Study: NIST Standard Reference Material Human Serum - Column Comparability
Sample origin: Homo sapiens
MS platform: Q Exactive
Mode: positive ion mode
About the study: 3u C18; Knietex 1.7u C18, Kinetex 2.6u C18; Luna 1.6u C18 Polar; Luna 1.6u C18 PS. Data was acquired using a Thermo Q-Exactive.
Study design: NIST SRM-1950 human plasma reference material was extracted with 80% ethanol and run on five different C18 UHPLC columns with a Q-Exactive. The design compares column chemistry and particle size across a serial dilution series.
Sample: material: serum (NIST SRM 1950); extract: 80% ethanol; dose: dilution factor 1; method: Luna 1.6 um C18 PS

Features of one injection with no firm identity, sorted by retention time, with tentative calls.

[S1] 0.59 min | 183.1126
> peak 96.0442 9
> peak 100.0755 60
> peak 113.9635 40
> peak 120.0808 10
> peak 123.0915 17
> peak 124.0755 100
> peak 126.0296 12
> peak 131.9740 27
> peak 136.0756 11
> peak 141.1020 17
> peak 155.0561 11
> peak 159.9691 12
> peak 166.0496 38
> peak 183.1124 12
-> Ion formula probably C9H15N2O2+. This ion alone may not settle the call. Estimated probability 0.74.
Fragment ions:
- m/z 183.1124 precursor
- m/z 141.1020 C7H13N2O+
- m/z 136.0756 C8H10NO+
- m/z 124.0755 C7H10NO+
- m/z 123.0915 C7H11N2+
- m/z 120.0808 C8H10N+
- m/z 100.0755 C5H10NO+
- m/z 96.0442 C5H6NO+

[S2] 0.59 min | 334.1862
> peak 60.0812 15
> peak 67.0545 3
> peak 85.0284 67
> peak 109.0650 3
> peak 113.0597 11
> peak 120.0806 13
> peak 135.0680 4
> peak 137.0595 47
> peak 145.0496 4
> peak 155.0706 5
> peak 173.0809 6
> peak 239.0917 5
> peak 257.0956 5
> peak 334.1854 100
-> A weak lead: CAR 8:1;O3, C15H27NO7, [M+H]+. Estimated probability 0.64.
Fragment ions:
- m/z 334.1854 precursor
- m/z 239.0917 C12H15O5+
- m/z 173.0809 C8H13O4+
- m/z 155.0706 C8H11O3+
- m/z 145.0496 C6H9O4+
- m/z 137.0595 C8H9O2+
- m/z 120.0806 C8H10N+
- m/z 113.0597 C6H9O2+
- m/z 109.0650 C7H9O+
- m/z 85.0284 C4H5O2+
- m/z 67.0545 C5H7+
- m/z 60.0812 C3H10N+

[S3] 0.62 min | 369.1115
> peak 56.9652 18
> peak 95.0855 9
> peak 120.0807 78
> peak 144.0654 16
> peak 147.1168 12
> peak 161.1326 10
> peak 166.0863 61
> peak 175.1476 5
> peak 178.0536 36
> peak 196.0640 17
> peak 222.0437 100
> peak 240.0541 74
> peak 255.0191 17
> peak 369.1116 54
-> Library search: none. Candidate ion formulas, none certain: C16H21N2O6S+ (score 0.25, explains 93%). Low-mass fragments fit 161.1326 C12H17+, 147.1168 C11H15+, 144.0654 C6H10NO3+, 120.0807 C8H10N+, 95.0855 C7H11+.

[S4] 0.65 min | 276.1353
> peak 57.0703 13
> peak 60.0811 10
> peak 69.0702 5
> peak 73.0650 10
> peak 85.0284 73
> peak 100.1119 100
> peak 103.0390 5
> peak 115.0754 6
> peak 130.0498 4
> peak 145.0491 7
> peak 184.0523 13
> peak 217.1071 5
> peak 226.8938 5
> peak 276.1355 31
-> Ion formula probably C14H18N3O3+. Possibly formed in the source. Estimated probability 0.57.
Fragment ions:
- m/z 276.1355 precursor
- m/z 184.0523 C12H8O2+•
- m/z 130.0498 C5H8NO3+
- m/z 115.0754 C6H11O2+
- m/z 103.0390 C4H7O3+
- m/z 100.1119 C6H14N+
- m/z 85.0284 C4H5O2+
- m/z 73.0650 C4H9O+
- m/z 69.0702 C5H9+
- m/z 60.0811 C3H10N+
- m/z 57.0703 C4H9+

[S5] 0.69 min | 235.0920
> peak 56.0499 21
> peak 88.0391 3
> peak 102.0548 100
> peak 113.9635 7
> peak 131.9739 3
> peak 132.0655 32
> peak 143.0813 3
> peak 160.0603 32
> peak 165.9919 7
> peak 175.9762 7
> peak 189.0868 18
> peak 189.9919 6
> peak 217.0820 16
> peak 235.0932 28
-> [M+H]+ of C8H14N2O6, probably Ethylenediaminetriacetic acid, O=C(O)CNCCN(CC(=O)O)CC(=O)O. Class: Carboxylic acids and derivatives. Estimated probability 0.70.
Ranked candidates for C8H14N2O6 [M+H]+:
- 70% Ethylenediaminetriacetic acid, O=C(O)CNCCN(CC(=O)O)CC(=O)O
- 30% other
Fragment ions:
- m/z 235.0932 precursor
- m/z 217.0820 C8H13N2O5+
- m/z 189.0868 C7H13N2O4+
- m/z 160.0603 C6H10NO4+ (*CCN(CC(=O)O)CC(=O)O)
- m/z 132.0655 C5H10NO3+
- m/z 102.0548 C4H8NO2+ (*CCNCC(=O)O)
- m/z 56.0499 C3H6N+

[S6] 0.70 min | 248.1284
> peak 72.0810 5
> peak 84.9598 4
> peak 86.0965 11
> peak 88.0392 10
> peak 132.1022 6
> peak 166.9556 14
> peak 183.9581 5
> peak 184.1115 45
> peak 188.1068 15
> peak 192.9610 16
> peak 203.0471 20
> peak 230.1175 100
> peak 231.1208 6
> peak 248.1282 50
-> Ion formula probably C14H18NO3+. Estimated probability 0.82.
Fragment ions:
- m/z 248.1282 precursor
- m/z 230.1175 C14H16NO2+
- m/z 188.1068 C12H14NO+
- m/z 184.1115 C13H14N+
- m/z 132.1022 C6H14NO2+
- m/z 88.0392 C3H6NO2+
- m/z 86.0965 C5H12N+
- m/z 72.0810 C4H10N+

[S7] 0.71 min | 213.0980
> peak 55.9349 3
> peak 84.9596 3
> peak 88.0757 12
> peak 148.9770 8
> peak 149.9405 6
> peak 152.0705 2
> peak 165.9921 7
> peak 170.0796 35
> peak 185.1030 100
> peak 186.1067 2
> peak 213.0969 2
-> [M+H]+ of C8H12N4O3; best candidate, uncertain: CN(C=O)c1c(N)n(C)c(=O)n(C)c1=O. This scan alone may not settle the call. Estimated probability 0.60.
Ranked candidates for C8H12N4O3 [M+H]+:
- 60% CN(C=O)c1c(N)n(C)c(=O)n(C)c1=O
- 40% other
Fragment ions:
- m/z 213.0969 precursor
- m/z 185.1030 C7H13N4O2+
- m/z 170.0796 C6H10N4O2+•
- m/z 88.0757 C4H10NO+

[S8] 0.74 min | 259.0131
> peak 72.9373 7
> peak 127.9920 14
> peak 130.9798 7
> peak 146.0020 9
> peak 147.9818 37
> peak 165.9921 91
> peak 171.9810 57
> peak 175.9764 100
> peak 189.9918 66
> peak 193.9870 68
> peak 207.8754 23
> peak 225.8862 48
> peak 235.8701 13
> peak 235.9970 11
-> Likely iron adduct ion: FeC8H13NO5+. Estimated probability 0.82.
